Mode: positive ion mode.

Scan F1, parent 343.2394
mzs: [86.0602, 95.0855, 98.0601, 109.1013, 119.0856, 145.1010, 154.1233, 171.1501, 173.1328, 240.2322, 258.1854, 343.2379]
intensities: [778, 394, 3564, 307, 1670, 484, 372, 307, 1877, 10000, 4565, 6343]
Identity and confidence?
By mass alone: 173.1328 C13H17+, 119.0856 C9H11+, 98.0601 C5H8NO+, 86.0602 C4H8NO+. No formula scored well. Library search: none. RT = 295 s

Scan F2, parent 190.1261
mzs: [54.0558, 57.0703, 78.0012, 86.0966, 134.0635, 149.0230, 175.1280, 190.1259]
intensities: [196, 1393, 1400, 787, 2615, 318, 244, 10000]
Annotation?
C9H20NOS+; most likely C9H19NOS as [M+H]+. No structure assigned. RT = 244 s.
Peak formulas, by exact mass: m/z 190.1259 C9H20NOS+ precursor | m/z 134.0635 C5H12NOS+ | m/z 86.0966 C5H12N+ | m/z 78.0012 CH4NOS+ | m/z 57.0703 C4H9+

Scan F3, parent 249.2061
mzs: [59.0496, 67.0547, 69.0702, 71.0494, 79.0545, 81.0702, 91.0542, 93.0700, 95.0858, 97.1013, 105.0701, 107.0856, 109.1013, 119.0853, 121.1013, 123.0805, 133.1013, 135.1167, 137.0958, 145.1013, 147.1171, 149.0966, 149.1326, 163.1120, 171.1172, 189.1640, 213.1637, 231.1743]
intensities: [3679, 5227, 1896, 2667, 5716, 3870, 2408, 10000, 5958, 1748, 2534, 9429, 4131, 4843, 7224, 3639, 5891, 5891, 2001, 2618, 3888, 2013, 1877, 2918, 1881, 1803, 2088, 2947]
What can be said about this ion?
Tentative composition C13H29O4+. This spectrum alone may not be enough to confirm it. RT = 278 s.
Peak formulas, by exact mass: m/z 149.1326 C11H17+ | m/z 147.1171 C11H15+ | m/z 135.1167 C10H15+ | m/z 133.1013 C10H13+ | m/z 123.0805 C8H11O+ | m/z 121.1013 C9H13+ | m/z 119.0853 C9H11+ | m/z 109.1013 C8H13+ | m/z 107.0856 C8H11+ | m/z 105.0701 C8H9+ | m/z 97.1013 C7H13+ | m/z 95.0858 C7H11+ | m/z 93.0700 C7H9+ | m/z 91.0542 C7H7+ | m/z 81.0702 C6H9+ | m/z 79.0545 C6H7+ | m/z 71.0494 C4H7O+ | m/z 69.0702 C5H9+ | m/z 67.0547 C5H7+ | m/z 59.0496 C3H7O+

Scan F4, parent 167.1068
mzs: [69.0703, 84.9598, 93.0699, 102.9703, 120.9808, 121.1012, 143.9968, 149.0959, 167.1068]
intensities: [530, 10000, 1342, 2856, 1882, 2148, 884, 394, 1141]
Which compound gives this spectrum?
The ion is C10H15O2+. Much of the strong signal is not assigned to this ion. RT = 248 s

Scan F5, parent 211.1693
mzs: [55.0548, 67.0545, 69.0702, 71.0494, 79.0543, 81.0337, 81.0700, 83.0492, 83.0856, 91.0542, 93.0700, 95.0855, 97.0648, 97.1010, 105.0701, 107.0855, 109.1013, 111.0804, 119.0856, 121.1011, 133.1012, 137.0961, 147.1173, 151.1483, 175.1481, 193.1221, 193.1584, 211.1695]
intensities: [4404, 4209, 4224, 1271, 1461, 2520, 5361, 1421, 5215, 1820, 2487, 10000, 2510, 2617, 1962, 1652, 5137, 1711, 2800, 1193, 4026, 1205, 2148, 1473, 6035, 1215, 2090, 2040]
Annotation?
Likely the lipid FA 13:1;O (C13H24O3, [M+H-H2O]+). RT = 284 s.
Peak formulas, by exact mass: m/z 211.1695 C13H23O2+ precursor | m/z 193.1584 C13H21O+ | m/z 175.1481 C13H19+ | m/z 151.1483 C11H19+ | m/z 147.1173 C11H15+ | m/z 137.0961 C9H13O+ | m/z 133.1012 C10H13+ | m/z 121.1011 C9H13+ | m/z 111.0804 C7H11O+ | m/z 109.1013 C8H13+ | m/z 107.0855 C8H11+ | m/z 105.0701 C8H9+ | m/z 97.1010 C7H13+ | m/z 97.0648 C6H9O+ | m/z 95.0855 C7H11+ | m/z 93.0700 C7H9+ | m/z 91.0542 C7H7+ | m/z 83.0856 C6H11+ | m/z 83.0492 C5H7O+ | m/z 81.0700 C6H9+ | m/z 81.0337 C5H5O+ | m/z 79.0543 C6H7+ | m/z 71.0494 C4H7O+ | m/z 69.0702 C5H9+ | m/z 67.0545 C5H7+ | m/z 55.0548 C4H7+

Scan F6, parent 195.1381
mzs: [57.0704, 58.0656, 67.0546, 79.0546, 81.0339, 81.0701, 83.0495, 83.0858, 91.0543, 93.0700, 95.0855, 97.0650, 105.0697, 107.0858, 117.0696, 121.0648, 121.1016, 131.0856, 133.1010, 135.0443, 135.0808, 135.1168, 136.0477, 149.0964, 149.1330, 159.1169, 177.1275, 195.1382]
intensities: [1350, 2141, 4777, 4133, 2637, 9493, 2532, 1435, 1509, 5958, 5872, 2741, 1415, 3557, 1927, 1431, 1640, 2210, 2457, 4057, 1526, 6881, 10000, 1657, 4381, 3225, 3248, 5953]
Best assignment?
The ion is C12H19O2+. RT = 300 s.
Peak formulas, by exact mass: m/z 195.1382 C12H19O2+ precursor | m/z 177.1275 C12H17O+ | m/z 159.1169 C12H15+ | m/z 149.1330 C11H17+ | m/z 149.0964 C10H13O+ | m/z 135.1168 C10H15+ | m/z 135.0808 C9H11O+ | m/z 133.1010 C10H13+ | m/z 131.0856 C10H11+ | m/z 121.1016 C9H13+ | m/z 121.0648 C8H9O+ | m/z 117.0696 C9H9+ | m/z 107.0858 C8H11+ | m/z 105.0697 C8H9+ | m/z 97.0650 C6H9O+ | m/z 95.0855 C7H11+ | m/z 93.0700 C7H9+ | m/z 91.0543 C7H7+ | m/z 83.0858 C6H11+ | m/z 83.0495 C5H7O+ | m/z 81.0701 C6H9+ | m/z 81.0339 C5H5O+ | m/z 79.0546 C6H7+ | m/z 67.0546 C5H7+ | m/z 57.0704 C4H9+

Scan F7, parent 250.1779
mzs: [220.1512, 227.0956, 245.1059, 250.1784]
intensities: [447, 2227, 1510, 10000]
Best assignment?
The ion is C13H25NNaO2+. Another ion of the same compound would help confirm this. RT = 275 s

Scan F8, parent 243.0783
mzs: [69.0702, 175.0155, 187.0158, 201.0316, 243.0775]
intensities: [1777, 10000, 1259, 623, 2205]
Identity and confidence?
C11H16O4P+; most likely C11H15O4P as [M+H]+. No structure assigned. Class: Organic phosphoric acids and derivatives. RT = 258 s.
Peak formulas, by exact mass: m/z 243.0775 C11H16O4P+ precursor | m/z 201.0316 C8H10O4P+ | m/z 187.0158 C7H8O4P+ | m/z 175.0155 C6H8O4P+ | m/z 69.0702 C5H9+
Structure candidates for C11H15O4P [M+H]+, most likely first: 0.49 CC1(C)COP(=O)(Oc2ccccc2)OC1 | 0.08 CC1(C)CCOP(=O)(Oc2ccccc2)O1 | 0.03 CC1CC(C)OP(=O)(Oc2ccccc2)O1 | 0.40 other

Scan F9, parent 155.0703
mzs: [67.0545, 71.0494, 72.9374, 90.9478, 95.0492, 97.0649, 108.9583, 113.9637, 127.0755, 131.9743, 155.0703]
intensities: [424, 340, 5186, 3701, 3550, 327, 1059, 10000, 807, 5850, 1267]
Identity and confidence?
The ion is C8H11O3+. Much of the strong signal is not assigned to this ion. RT = 285 s

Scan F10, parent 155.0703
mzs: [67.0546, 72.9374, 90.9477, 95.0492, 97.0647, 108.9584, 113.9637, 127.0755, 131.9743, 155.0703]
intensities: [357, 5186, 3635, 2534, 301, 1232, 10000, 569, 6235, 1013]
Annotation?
The ion is C8H11O3+. Much of the strong signal is not assigned to this ion. RT = 263 s

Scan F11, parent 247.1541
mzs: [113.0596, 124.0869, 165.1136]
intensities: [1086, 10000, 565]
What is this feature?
Tentative composition C12H23O5+. Another ion of the same compound would help confirm this. RT = 220 s

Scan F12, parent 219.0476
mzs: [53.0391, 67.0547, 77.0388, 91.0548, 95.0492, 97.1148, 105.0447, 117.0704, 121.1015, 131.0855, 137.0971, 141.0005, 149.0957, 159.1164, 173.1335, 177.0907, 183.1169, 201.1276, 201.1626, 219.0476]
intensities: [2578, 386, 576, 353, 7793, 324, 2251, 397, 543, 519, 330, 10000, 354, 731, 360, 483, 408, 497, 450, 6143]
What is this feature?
[M+H]+ of C12H10O2S, probably Diphenylsulfone, O=S(=O)(c1ccccc1)c1ccccc1. Class: Benzene and substituted derivatives. RT = 288 s.
Peak formulas, by exact mass: m/z 219.0476 C12H11O2S+ precursor | m/z 141.0005 C6H5O2S+ (piece *S(=O)(=O)c1ccccc1) | m/z 131.0855 C10H11+ | m/z 95.0492 C6H7O+ | m/z 77.0388 C6H5+ phenyl | m/z 53.0391 C4H5+
Structure candidates for C12H10O2S [M+H]+, most likely first: 0.88 Diphenylsulfone, O=S(=O)(c1ccccc1)c1ccccc1 | 0.12 other

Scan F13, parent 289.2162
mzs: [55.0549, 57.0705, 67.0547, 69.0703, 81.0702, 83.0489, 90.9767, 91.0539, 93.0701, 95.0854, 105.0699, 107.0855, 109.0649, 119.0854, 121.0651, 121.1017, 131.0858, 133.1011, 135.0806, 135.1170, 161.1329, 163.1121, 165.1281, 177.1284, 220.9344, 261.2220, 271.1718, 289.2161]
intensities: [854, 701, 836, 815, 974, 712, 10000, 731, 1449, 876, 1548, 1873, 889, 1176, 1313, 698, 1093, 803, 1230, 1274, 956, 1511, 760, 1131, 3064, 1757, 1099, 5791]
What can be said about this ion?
The ion is C19H29O2+. A better scan would help confirm this. RT = 304 s.
Peak formulas, by exact mass: m/z 289.2161 C19H29O2+ precursor | m/z 261.2220 C18H29O+ | m/z 177.1284 C12H17O+ | m/z 165.1281 C11H17O+ | m/z 163.1121 C11H15O+ | m/z 161.1329 C12H17+ | m/z 135.1170 C10H15+ | m/z 135.0806 C9H11O+ | m/z 133.1011 C10H13+ | m/z 131.0858 C10H11+ | m/z 121.1017 C9H13+ | m/z 121.0651 C8H9O+ | m/z 119.0854 C9H11+ | m/z 109.0649 C7H9O+ | m/z 107.0855 C8H11+ | m/z 105.0699 C8H9+ | m/z 95.0854 C7H11+ | m/z 93.0701 C7H9+ | m/z 91.0539 C7H7+ | m/z 83.0489 C5H7O+ | m/z 81.0702 C6H9+ | m/z 69.0703 C5H9+ | m/z 67.0547 C5H7+ | m/z 57.0705 C4H9+ | m/z 55.0549 C4H7+

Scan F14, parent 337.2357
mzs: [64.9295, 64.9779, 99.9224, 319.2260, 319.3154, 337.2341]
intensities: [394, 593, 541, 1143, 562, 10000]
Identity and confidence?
Tentative composition C18H34NaO4+. A better scan would help confirm this. RT = 305 s

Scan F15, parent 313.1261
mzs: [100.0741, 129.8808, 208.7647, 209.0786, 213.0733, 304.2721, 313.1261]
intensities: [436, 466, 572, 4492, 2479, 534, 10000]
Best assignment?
Tentative composition C13H22NaO7+. RT = 222 s.
Peak formulas, by exact mass: m/z 313.1261 C13H22NaO7+ precursor | m/z 213.0733 C8H14NaO5+ | m/z 209.0786 C9H14NaO4+
Structure candidates for C13H22O7 [M+Na]+, most likely first: 0.22 COC(=O)CC(C)OC(=O)CC(C)OC(=O)CC(C)O | 0.78 other

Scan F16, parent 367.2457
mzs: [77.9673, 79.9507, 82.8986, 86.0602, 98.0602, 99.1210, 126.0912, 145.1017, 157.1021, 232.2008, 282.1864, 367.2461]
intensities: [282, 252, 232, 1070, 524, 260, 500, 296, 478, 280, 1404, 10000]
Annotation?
The ion is C19H36NaO5+. Another ion of the same compound would help confirm this. RT = 307 s

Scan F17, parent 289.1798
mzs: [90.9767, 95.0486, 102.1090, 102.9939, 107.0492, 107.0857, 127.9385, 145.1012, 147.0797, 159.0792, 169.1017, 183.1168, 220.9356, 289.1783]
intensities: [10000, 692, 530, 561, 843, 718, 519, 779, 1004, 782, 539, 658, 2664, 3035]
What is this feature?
The ion is C18H25O3+. A better scan would help confirm this. Much of the strong signal is not assigned to this ion. RT = 291 s

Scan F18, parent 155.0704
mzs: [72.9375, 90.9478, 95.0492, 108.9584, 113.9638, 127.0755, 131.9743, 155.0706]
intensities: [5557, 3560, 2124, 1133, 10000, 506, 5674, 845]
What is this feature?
The ion is C8H11O3+. Much of the strong signal is not assigned to this ion. RT = 308 s

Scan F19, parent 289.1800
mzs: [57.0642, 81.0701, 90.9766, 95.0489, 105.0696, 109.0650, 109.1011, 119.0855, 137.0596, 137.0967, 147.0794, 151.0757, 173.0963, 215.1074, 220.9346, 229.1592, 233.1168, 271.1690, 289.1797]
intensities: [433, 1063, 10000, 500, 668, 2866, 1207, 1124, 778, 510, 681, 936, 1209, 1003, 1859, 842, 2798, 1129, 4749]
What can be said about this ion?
The ion is C18H25O3+. RT = 242 s.
Peak formulas, by exact mass: m/z 289.1797 C18H25O3+ precursor | m/z 271.1690 C18H23O2+ | m/z 233.1168 C14H17O3+ | m/z 229.1592 C16H21O+ | m/z 215.1074 C14H15O2+ | m/z 173.0963 C12H13O+ | m/z 151.0757 C9H11O2+ | m/z 137.0967 C9H13O+ | m/z 137.0596 C8H9O2+ | m/z 119.0855 C9H11+ | m/z 109.1011 C8H13+ | m/z 109.0650 C7H9O+ | m/z 105.0696 C8H9+ | m/z 95.0489 C6H7O+ | m/z 81.0701 C6H9+

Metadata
Source given for the study: environmental samples
MS platform: Q Exactive
Method: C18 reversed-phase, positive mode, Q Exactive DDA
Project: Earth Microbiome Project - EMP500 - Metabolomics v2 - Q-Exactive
